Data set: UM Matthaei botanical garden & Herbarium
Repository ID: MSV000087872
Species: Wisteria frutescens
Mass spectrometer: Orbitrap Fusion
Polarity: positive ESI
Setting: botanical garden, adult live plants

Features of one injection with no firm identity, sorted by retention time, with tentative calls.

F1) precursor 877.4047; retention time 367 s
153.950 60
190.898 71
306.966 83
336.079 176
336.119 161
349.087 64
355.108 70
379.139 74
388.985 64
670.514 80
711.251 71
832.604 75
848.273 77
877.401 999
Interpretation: Likely formula C47H58N4O11 ([M+Na]+, ion C47H58N4NaO11+). This ion alone may not settle the call. (p = 0.70)

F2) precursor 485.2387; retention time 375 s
57.071 58 C4H9+
85.065 191 C5H9O+
103.039 60 C4H7O3+
105.070 86 C8H9+
107.086 472 C8H11+
141.018 56 C6H5O4+
189.164 160 C14H21+
207.174 999 C14H23O+
235.169 106 C15H23O2+
309.205 121 C18H29O4+
336.129 74
336.167 72
467.232 86
485.238 584 C24H37O10+ precursor
Interpretation: Likely formula C24H36O10 ([M+H]+, ion C24H37O10+). Class: Prenol lipids. A better scan would help confirm this. (p = 0.83)

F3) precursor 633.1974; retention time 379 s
123.044 111 C7H7O2+
135.044 141 C8H7O2+
139.039 274 C7H7O3+
163.039 272 C9H7O3+
181.086 267 C10H13O3+
193.086 63 C11H13O3+
205.086 126 C12H13O3+
273.074 104 C15H13O5+
283.060 41 C16H11O5+
301.071 104 C16H13O6+
313.107 56 C18H17O5+
315.123 94 C18H19O5+
325.106 72 C19H17O5+
329.102 47 C18H17O6+
336.143 63
343.118 176 C19H19O6+
421.345 68
439.357 999
463.143 45
Interpretation: Likely formula C34H32O12 ([M+H]+, ion C34H33O12+). A better scan would help confirm this. (p = 0.88)

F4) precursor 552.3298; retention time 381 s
60.081 42 C3H10N+
86.097 72 C5H12N+
104.107 942 C5H14NO+
184.073 999 C5H15NO4P+
452.241 73 C20H39NO8P+
516.309 68 C26H47NO7P+ (2 H2O lost)
534.316 136 C26H49NO8P+ (H2O lost)
552.328 191 C26H51NO9P+ precursor
Interpretation: Tentatively the lipid LPC 18:2;O2 (C26H50NO9P, [M+H]+). (p = 0.90)

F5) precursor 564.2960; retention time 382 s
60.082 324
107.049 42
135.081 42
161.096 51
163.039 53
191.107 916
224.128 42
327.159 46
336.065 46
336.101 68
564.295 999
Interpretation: Formula candidates: C33H42NO7+, score 0.23. Low-mass fragments fit 60.082 C3H10N+.

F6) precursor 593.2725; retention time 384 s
119.086 56 C9H11+
129.054 52 C6H9O3+
147.117 88 C11H15+
155.010 87 C3H8O5P+
161.132 64 C12H17+
171.116 52 C13H15+
173.021 56 C3H10O6P+
173.132 52 C13H17+
175.148 122 C13H19+
231.211 69 C17H27+
241.195 441 C18H25+
259.205 313 C18H27O+
315.232 143 C21H31O2+
333.242 999 C21H33O3+
333.279 88 C22H37O2+
335.073 96 C9H20O11P+
336.037 51
336.074 100
336.109 68
421.257 64 C24H37O6+
509.000 52
593.276 66 C27H46O12P+ precursor
Interpretation: Likely the lipid LPI 18:4 (C27H45O12P, [M+H]+). (p = 0.80)

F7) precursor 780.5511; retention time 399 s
70.915 44
78.872 58
86.097 423 C5H12N+
102.950 73
146.982 999 C2H5NaO4P+
164.162 52
263.232 56
335.758 53
336.101 99
336.136 86
336.170 79
463.667 65
465.242 65
495.227 59
575.502 294
597.485 738
670.458 78
708.668 61
721.479 324 C39H71NaO8P+ (C3H9N lost)
726.983 63
746.328 78
780.550 264 C42H80NNaO8P+ precursor
Interpretation: Likely formula C42H80NO8P ([M+Na]+, ion C42H80NNaO8P+). Class: Glycerophospholipids. (p = 0.79)

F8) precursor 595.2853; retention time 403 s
82.924 52
85.102 38 C6H13+
95.086 49 C7H11+
132.933 41
137.080 42 C5H13O4+
176.992 68 C3H7NaO5P+
203.052 144 C6H12NaO6+
265.009 284
283.019 548 C6H13NaO9P+
287.055 67
313.273 525 C19H37O3+
335.257 104
336.134 60
336.167 51
353.266 68 C19H38NaO4+
415.221 632 C19H37NaO6P+
417.347 50
433.231 140 C19H39NaO7P+
565.509 51
577.272 88 C25H47NaO11P+ (H2O lost)
595.286 999 C25H49NaO12P+ precursor
Interpretation: Likely the lipid LPI 16:0 (C25H49O12P, [M+Na]+). (p = 0.82)

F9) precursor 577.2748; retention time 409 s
81.070 175 C6H9+
83.086 112 C6H11+
93.070 105 C7H9+
95.086 258 C7H11+
109.101 165 C8H13+
121.101 166 C9H13+
123.117 110 C9H15+
135.117 144 C10H15+
149.133 152 C11H17+
155.010 726
159.117 113 C12H15+
163.148 135 C12H19+
173.132 125 C13H17+
243.211 539 C18H27+
259.205 309
261.221 860 C18H29O+
317.063 335
317.249 119 C21H33O2+
335.258 999
351.253 408
415.225 139
559.264 120 C25H45NaO10P+ (H2O lost)
Interpretation: Best ion formula, uncertain: C25H47NaO11P+. This ion alone may not settle the call. (p = 0.88)

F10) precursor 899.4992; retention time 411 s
85.029 57 C4H5O2+
95.086 47 C7H11+
109.102 61 C8H13+
127.039 46 C6H7O3+
141.018 220 C6H5O4+
145.049 62 C6H9O4+
159.029 50 C6H7O5+
161.132 47 C12H17+
163.060 91 C6H11O5+
177.164 75 C13H21+
189.164 66 C14H21+
201.164 96 C15H21+
203.179 98 C15H23+
205.159 58 C14H21O+
215.178 56 C16H23+
217.195 137 C16H25+
243.211 49 C18H27+
365.320 67 C27H41+
405.351 268 C30H45+
423.362 999 C30H47O+
581.381 59 C36H53O6+
599.393 95 C36H55O7+
Interpretation: Likely formula C46H74O17 ([M+H]+, ion C46H75O17+). (p = 0.85)

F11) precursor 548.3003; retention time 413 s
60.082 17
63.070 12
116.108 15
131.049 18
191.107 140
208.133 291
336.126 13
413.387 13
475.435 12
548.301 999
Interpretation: Low-mass fragments fit 116.108 C6H14NO+, 60.082 C3H10N+.

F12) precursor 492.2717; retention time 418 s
62.061 70 C2H8NO+
81.070 97 C6H9+
93.070 63 C7H9+
99.081 109 C6H11O+
126.128 359 C8H16N+
144.138 171 C8H18NO+
149.132 111 C11H17+
151.111 81 C10H15O+
179.144 73 C12H19O+
195.138 73 C12H19O2+
229.143 167 C12H21O4+
238.180 132 C14H24NO2+
264.135 67 C11H23NO4P+
269.175 721 C15H25O4+
277.216 160 C18H29O2+
320.258 999 C20H34NO2+
351.253 517 C21H35O4+
374.172 105 C17H29NO6P+
392.183 180 C17H31NO7P+
431.219 96 C21H36O7P+ (C2H7NO lost)
474.263 223 C23H41NO7P+ (H2O lost)
492.273 209 C23H43NO8P+ precursor
Interpretation: Tentatively the lipid LPE 18:3;O (C23H42NO8P, [M+H]+). (p = 0.70)

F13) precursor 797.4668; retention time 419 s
85.029 96 C4H5O2+
95.086 118 C7H11+
109.101 142 C8H13+
141.018 470 C6H5O4+
145.050 131 C6H9O4+
149.132 113 C11H17+
159.029 114 C6H7O5+
163.060 147 C6H11O5+
175.148 97 C13H19+
177.164 143 C13H21+
189.164 137 C14H21+
201.164 102 C15H21+
203.179 304 C15H23+
207.174 99 C14H23O+
215.179 127 C16H23+
217.195 221 C16H25+
219.173 92 C15H23O+
221.190 136 C15H25O+
247.205 129 C17H27O+
405.352 171 C30H45+
423.362 999 C30H47O+
441.372 658 C30H49O2+
Interpretation: Tentatively Soyasaponin III, CC1(C)CC(O)C2(C)CCC3(C)C(=CCC4C5(C)CCC(OC6OC(C(=O)O)C(O)C(O)C6OC6OC(CO)C(O)C(O)C6O)C(C)(CO)C5CCC43C)C2C1 or a related isomer (C42H68O14, [M+H]+). (p = 0.52).
Chance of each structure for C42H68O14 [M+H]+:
- 0.29 Soyasaponin III, CC1(C)CC(O)C2(C)CCC3(C)C(=CCC4C5(C)CCC(OC6OC(C(=O)O)C(O)C(O)C6OC6OC(CO)C(O)C(O)C6O)C(C)(CO)C5CCC43C)C2C1
- 0.71 none of these

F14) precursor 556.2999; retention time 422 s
86.097 87 C5H12N+
104.107 733 C5H14NO+
155.010 115
336.130 41
373.236 242
497.227 999 C23H39NaO8P+ (C3H9N lost)
556.300 103 C26H48NNaO8P+ precursor
Interpretation: Likely formula C26H48NO8P ([M+Na]+, ion C26H48NNaO8P+). Class: Glycerophospholipids. (p = 0.80).
Chance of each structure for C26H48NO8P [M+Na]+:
- 0.12 CCCCCc1oc(CCCCCCC(=O)OCC(O)COP(=O)([O-])OCC[N+](C)(C)C)c(C)c1C (in silico)
- 0.05 CCCCCc1oc(CCCCCCC(=O)OC(CO)COP(=O)([O-])OCC[N+](C)(C)C)c(C)c1C (in silico)
- 0.83 none of these

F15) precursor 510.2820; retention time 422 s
62.061 351 C2H8NO+
67.055 148 C5H7+
81.070 123 C6H9+
82.066 124 C5H8N+
95.086 145 C7H11+
109.102 270 C8H13+
121.102 87 C9H13+
166.159 617 C11H20N+
173.117 105 C9H17O3+
180.138 275 C11H18NO+
184.170 257 C11H22NO+
198.148 113 C11H20NO2+
229.122 79 C15H17O2+
229.143 999 C12H21O4+
241.142 123 C13H21O4+
261.220 205 C18H29O+
264.135 152 C11H23NO4P+
304.264 95 C20H34NO+
334.141 129 C14H25NO6P+
335.258 858 C21H35O3+
352.150 133 C14H27NO7P+
476.279 104
Interpretation: Best ion formula, uncertain: C23H45NO9P+. This ion alone may not settle the call. (p = 0.66)

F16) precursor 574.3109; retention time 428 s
86.097 97 C5H12N+
104.107 999 C5H14NO+
146.981 54 C2H5NaO4P+
206.055 157 C5H14NNaO4P+
321.095 92
334.103 57
353.085 76
387.118 809 C15H25NaO8P+
391.245 60 C21H36NaO5+
446.191 501 C18H34NNaO8P+
492.241 52
497.226 94
515.238 238 C23H41NaO9P+ (C3H9N lost)
574.310 377 C26H50NNaO9P+ precursor
Interpretation: Tentatively the lipid LPC 18:2;O2 (C26H50NO9P, [M+Na]+). (p = 0.51)

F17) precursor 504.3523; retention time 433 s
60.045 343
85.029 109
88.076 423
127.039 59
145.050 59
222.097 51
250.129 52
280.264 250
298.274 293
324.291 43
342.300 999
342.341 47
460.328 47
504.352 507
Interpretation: Formula candidates: C26H50NO8+, score 0.50. Assuming C26H50NO8+: peaks explained: 460.328 C24H46NO7+, 342.300 C20H40NO3+, 324.291 C20H38NO2+, 298.274 C18H36NO2+, 280.264 C18H34NO+, 250.129 C10H20NO6+, 222.097 C8H16NO6+, 145.050 C6H9O4+, 127.039 C6H7O3+, 88.076 C4H10NO+, 85.029 C4H5O2+, 60.045 C2H6NO+. Neutral losses: C6H10O5 to 342.300.

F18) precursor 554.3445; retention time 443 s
59.074 110
86.097 50 C5H12N+
104.107 536 C5H14NO+
184.073 999 C5H15NO4P+
299.113 42
312.120 62 C11H23NO7P+
520.340 110
536.334 50 C26H51NO8P+ (H2O lost)
554.345 92 C26H53NO9P+ precursor
Interpretation: Tentatively the lipid PC 18:0;O (C26H52NO9P, [M+H]+). (p = 0.90)

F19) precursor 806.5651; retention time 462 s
81.070 45 C6H9+
86.097 384 C5H12N+
146.982 999 C2H5NaO4P+
184.073 80
601.517 233
623.500 773
747.493 295 C41H73NaO8P+ (C3H9N lost)
806.564 270 C44H82NNaO8P+ precursor
Interpretation: Likely formula C44H82NO8P ([M+Na]+, ion C44H82NNaO8P+). Class: Glycerophospholipids. (p = 0.81)

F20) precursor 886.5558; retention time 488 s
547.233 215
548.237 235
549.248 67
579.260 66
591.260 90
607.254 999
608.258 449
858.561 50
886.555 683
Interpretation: Tentatively Pheophytin-b, C=Cc1c(C)c2cc3nc(c4c5[nH]c(cc6nc(cc1[nH]2)C(C=O)=C6CC)c(C)c5C(=O)C4C(=O)OC)C(CCC(=O)OCC=C(C)CCCC(C)CCCC(C)CCCC(C)C)C3C or a related isomer (C55H72N4O6, [M+H]+). Class: Tetrapyrroles and derivatives. The selected precursor is its M+1 isotope peak. (p = 0.59)

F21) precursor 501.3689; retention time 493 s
193.120 250 C7H17N2O4+
223.130 172
237.123 458 C12H17N2O3+
269.172 34
501.369 999 C30H49N2O4+ precursor
Interpretation: Best ion formula, uncertain: C30H49N2O4+. This ion alone may not settle the call. (p = 0.53)

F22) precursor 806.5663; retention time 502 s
86.097 349 C5H12N+
146.982 999 C2H5NaO4P+
601.518 220
623.500 810
747.493 342 C41H73NaO8P+ (C3H9N lost)
806.567 337 C44H82NNaO8P+ precursor
Interpretation: Likely formula C44H82NO8P ([M+Na]+, ion C44H82NNaO8P+). Class: Glycerophospholipids. (p = 0.82)

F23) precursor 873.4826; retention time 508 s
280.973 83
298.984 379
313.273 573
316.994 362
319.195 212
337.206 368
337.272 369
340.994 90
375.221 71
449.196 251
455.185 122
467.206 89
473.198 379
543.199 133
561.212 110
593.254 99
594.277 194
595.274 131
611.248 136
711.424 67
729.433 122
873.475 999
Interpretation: Unassigned.

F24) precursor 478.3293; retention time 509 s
57.071 30 C4H9+
69.071 44 C5H9+
71.086 34 C5H11+
81.070 32 C6H9+
83.086 46 C6H11+
86.097 257 C5H12N+
95.086 44 C7H11+
97.102 27 C7H13+
109.101 23 C8H13+
125.000 43 C2H6O4P+
163.015 64 C5H8O4P+
172.952 21
228.977 23
263.238 21 C18H31O+
298.983 48
306.279 244 C20H36NO+
316.994 67
324.162 46
335.005 77
337.273 70 C21H37O3+
419.256 118 C21H40O6P+ (C3H9N lost)
478.329 999 C24H49NO6P+ precursor
Interpretation: Best ion formula, uncertain: C24H49NO6P+. (p = 0.86)
